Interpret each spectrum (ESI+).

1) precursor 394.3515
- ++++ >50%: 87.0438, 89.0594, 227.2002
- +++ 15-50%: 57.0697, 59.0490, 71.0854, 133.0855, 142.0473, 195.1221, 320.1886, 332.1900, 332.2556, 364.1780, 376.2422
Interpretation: Tentative composition C21H48NO5+. Elutes at 6.9 min.

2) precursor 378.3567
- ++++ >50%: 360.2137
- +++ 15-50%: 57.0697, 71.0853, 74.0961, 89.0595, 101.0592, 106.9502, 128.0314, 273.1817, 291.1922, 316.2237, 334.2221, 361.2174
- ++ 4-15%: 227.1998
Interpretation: Tentative composition C21H48NO4+. A better scan would help confirm this. Elutes at 6.8 min.

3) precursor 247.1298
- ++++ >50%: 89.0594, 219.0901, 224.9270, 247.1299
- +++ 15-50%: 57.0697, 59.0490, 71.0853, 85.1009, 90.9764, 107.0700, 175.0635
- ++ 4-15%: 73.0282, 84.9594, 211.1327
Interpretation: Fragments with one fitting formula: 107.0700 C4H11O3+, 89.0594 C4H9O2+, 85.1009 C6H13+, 73.0282 C3H5O2+, 71.0853 C5H11+, 59.0490 C3H7O+, 57.0697 C4H9+. No formula scored well. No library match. Elutes at 6.9 min.

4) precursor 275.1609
- ++++ >50%: 57.0697 [C4H9+], 71.0853 [C5H11+], 89.0594, 107.0699 [C4H11O3+], 275.1611 [C15H24NaO3+ precursor]
- +++ 15-50%: 85.1009 [C6H13+], 90.9763
- ++ 4-15%: 59.0490 [C3H7O+], 73.0281 [C3H5O2+], 229.1284, 234.9511, 246.9427, 247.1382, 252.9612
Interpretation: Likely formula C15H24O3 ([M+Na]+, ion C15H24NaO3+). Another ion of the same compound would help confirm this. Elutes at 6.9 min.

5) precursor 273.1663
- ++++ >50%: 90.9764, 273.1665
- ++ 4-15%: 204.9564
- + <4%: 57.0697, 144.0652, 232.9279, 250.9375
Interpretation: Composition C12H26NaO5+; not identified further. Another ion of the same compound would help confirm this. Elutes at 6.9 min.

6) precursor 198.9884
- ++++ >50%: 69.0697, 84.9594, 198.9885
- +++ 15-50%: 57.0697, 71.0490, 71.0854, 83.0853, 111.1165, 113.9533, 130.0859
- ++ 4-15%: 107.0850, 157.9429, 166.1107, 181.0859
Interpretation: No formula scored well. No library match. Elutes at 6.9 min.

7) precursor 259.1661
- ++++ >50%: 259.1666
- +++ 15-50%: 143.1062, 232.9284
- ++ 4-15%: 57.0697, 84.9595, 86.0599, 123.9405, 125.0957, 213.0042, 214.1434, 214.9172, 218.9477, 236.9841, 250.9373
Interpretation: Composition C15H24NaO2+; not identified further. Another ion of the same compound would help confirm this. Elutes at 6.9 min.

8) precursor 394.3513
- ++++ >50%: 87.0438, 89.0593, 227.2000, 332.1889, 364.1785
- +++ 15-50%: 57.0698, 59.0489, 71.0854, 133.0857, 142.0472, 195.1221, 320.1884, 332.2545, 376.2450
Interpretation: Tentative composition C21H48NO5+. Elutes at 6.8 min.

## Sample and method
Source: Archangium primigenium
Instrument: Orbitrap Fusion
This injection: method: Orbitrap Fusion
Dataset: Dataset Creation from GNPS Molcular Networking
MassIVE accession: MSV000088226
